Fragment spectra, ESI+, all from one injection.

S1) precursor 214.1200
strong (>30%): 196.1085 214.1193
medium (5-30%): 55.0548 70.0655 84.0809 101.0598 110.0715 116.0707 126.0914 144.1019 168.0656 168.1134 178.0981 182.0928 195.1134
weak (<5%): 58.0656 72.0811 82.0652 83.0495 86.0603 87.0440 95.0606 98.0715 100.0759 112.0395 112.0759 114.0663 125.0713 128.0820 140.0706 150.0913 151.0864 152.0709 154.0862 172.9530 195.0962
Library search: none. No confident formula. Losses from the precursor: 2 H2O to 178.0981. Fragments with one fitting formula: 168.1134 C8H14N3O+, 168.0656 C8H10NO3+, 154.0862 C8H12NO2+, 144.1019 C7H14NO2+, 140.0706 C7H10NO2+, 126.0914 C7H12NO+, 125.0713 C6H9N2O+, 116.0707 C5H10NO2+, 114.0663 C4H8N3O+, 112.0759 C6H10NO+, 112.0395 C5H6NO2+, 110.0715 C5H8N3+, 101.0598 C5H9O2+, 100.0759 C5H10NO+, 98.0715 C4H8N3+, 87.0440 C4H7O2+, 86.0603 C4H8NO+, 84.0809 C5H10N+, 83.0495 C5H7O+, 82.0652 C5H8N+, 72.0811 C4H10N+, 70.0655 C4H8N+, 58.0656 C3H8N+, 55.0548 C4H7+. RT 0.4 min.

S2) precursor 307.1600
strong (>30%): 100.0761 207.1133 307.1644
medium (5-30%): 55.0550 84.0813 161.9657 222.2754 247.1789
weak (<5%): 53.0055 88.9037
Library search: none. No confident formula. Fragments with one fitting formula: 100.0761 C5H10NO+, 84.0813 C5H10N+, 55.0550 C4H7+. RT 0.8 min.

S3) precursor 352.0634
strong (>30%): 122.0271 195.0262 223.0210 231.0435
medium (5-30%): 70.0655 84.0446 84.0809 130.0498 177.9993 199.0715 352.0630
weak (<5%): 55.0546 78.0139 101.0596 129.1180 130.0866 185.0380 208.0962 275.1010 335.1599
The ion is C11H18N3O6S2+. A better scan would help confirm this. RT 0.5 min.
Fragment ions: 55.0546: C4H7+ | 70.0655: C4H8N+ | 84.0446: C4H6NO+ | 84.0809: C5H10N+ | 122.0271: C3H8NO2S+ | 130.0498: C5H8NO3+ | 177.9993: C5H8NO2S2+ loss of C6H10N2O4 | 195.0262: C5H11N2O2S2+ loss of C6H7NO4 | 199.0715: C8H11N2O4+ loss of C3H7NO2S2 | 223.0210: C6H11N2O3S2+ loss of C5H7NO3 | 231.0435: C8H11N2O4S+ loss of C3H7NO2S | 352.0630: C11H18N3O6S2+ precursor
Ranked candidates: NC(CCC(=O)NC(CSSCC(N)C(=O)O)C(=O)O)C(=O)O as [M+H-H2O]+: 0.17 | NC(CCC(=O)NC1CSSCC(C(=O)O)NC1=O)C(=O)O as [M+H]+: 0.07 | other: 0.76

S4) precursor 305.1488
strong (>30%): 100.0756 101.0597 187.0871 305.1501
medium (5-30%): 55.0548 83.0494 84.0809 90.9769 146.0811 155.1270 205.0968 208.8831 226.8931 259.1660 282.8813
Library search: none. Tentative formulas, best first: C16H21N2O4+ 0.70. Top candidate: [M+H]+ of C16H20N2O4. Under C16H21N2O4+: peaks explained: 205.0968 C11H13N2O2+, 187.0871 C11H11N2O+, 146.0811 C6H12NO3+, 101.0597 C5H9O2+, 100.0756 C5H10NO+, 84.0809 C5H10N+, 83.0494 C5H7O+, 55.0548 C4H7+. RT 0.9 min.

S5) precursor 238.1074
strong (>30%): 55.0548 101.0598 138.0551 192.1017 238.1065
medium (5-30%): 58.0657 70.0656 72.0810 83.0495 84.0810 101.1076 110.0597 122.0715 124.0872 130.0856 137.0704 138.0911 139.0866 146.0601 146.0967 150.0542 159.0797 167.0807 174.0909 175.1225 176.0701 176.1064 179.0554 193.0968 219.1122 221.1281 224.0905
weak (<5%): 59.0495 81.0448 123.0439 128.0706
C12H16NO4+; most likely C12H15NO4 as [M+H]+. No structure assigned. RT 0.4 min.
Fragment ions: 55.0548: C4H7+ loss of C8H9NO4 | 58.0657: C3H8N+ loss of C9H8O4 | 59.0495: C3H7O+ loss of C9H9NO3 | 70.0656: C4H8N+ loss of C8H8O4 | 72.0810: C4H10N+ loss of C8H6O4 | 83.0495: C5H7O+ loss of C7H9NO3 | 84.0810: C5H10N+ loss of C7H6O4 | 101.0598: C5H9O2+ loss of C7H7NO2 | 110.0597: C6H8NO+ loss of C6H8O3 | 123.0439: C7H7O2+ loss of C5H9NO2 | 128.0706: C6H10NO2+ loss of C6H6O2 | 130.0856: C6H12NO2+ loss of C6H4O2 | 138.0551: C7H8NO2+ loss of C5H8O2 | 138.0911: C8H12NO+ loss of C4H4O3 | 146.0601: C9H8NO+ loss of C3H8O3 | 146.0967: C10H12N+ loss of C2H4O4 | 150.0542: C8H8NO2+ loss of C4H8O2 | 159.0797: C11H11O+ loss of CH5NO3 | 174.0909: C11H12NO+ loss of CH2O2 + H2O | 176.0701: C10H10NO2+ loss of C2H6O2 | 176.1064: C11H14NO+ loss of CH2O3 | 192.1017: C11H14NO2+ loss of CH2O2 | 238.1065: C12H16NO4+ precursor

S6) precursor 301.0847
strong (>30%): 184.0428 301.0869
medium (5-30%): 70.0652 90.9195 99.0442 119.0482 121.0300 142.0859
Tentative composition C12H17N2O5S+. RT 1.7 min.
Fragment ions: 70.0652: C4H8N+ | 99.0442: C5H7O2+ | 142.0859: C7H12NO2+ loss of C5H5NO3S | 184.0428: C8H10NO2S+ loss of C4H7NO3 | 301.0869: C12H17N2O5S+ precursor

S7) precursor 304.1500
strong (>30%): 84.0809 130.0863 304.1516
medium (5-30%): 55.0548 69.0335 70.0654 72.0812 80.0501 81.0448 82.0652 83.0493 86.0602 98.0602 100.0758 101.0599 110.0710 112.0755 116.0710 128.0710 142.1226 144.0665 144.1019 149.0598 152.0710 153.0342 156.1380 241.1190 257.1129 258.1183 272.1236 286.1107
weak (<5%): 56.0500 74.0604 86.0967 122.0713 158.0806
C12H22N3O6+; most likely C12H21N3O6 as [M+H]+. No structure assigned. Likely class: Carboxylic acids and derivatives. RT 0.4 min.
Fragment ions: 55.0548: C4H7+ | 56.0500: C3H6N+ | 69.0335: C4H5O+ | 70.0654: C4H8N+ | 72.0812: C4H10N+ | 74.0604: C3H8NO+ | 80.0501: C5H6N+ | 81.0448: C4H5N2+ | 82.0652: C5H8N+ | 83.0493: C5H7O+ | 84.0809: C5H10N+ | 86.0602: C4H8NO+ | 86.0967: C5H12N+ | 98.0602: C5H8NO+ | 100.0758: C5H10NO+ | 101.0599: C5H9O2+ | 110.0710: C5H8N3+ loss of C7H14O6 | 112.0755: C6H10NO+ loss of C6H12N2O5 | 116.0710: C5H10NO2+ loss of C7H12N2O4 | 122.0713: C6H8N3+ loss of C6H14O6 | 128.0710: C6H10NO2+ loss of C6H12N2O4 | 130.0863: C6H12NO2+ loss of C6H10N2O4 | 142.1226: C8H16NO+ loss of C4H6N2O5 | 144.0665: C6H10NO3+ loss of C6H12N2O3 | 144.1019: C7H14NO2+ loss of C5H8N2O4 | 149.0598: C9H9O2+ loss of C3H13N3O4 | 152.0710: C8H10NO2+ loss of C4H12N2O4 | 156.1380: C9H18NO+ loss of C3H4N2O5 | 158.0806: C7H12NO3+ loss of C5H10N2O3 | 241.1190: C11H17N2O4+ loss of CH5NO2 | 257.1129: C11H17N2O5+ loss of CH5NO | 272.1236: C11H18N3O5+ loss of CH4O | 304.1516: C12H22N3O6+ precursor

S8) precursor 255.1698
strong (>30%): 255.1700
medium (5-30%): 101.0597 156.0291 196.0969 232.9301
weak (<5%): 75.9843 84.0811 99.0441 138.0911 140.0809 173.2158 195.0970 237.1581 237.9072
Tentative composition C13H23N2O3+. RT 0.7 min.
Fragment ions: 84.0811: C5H10N+ loss of C8H13NO3 | 99.0441: C5H7O2+ loss of C8H16N2O | 101.0597: C5H9O2+ loss of C8H14N2O | 138.0911: C8H12NO+ loss of C5H11NO2 | 196.0969: C10H14NO3+ loss of C3H9N | 255.1700: C13H23N2O3+ precursor

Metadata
Organism or sample type: Rattus norvegicus
Acquired on: Q Exactive
Preparation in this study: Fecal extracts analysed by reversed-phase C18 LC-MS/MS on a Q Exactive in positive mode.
Material: feces
Treatment: control diet
Study: ONR Primary - Rat - fecal
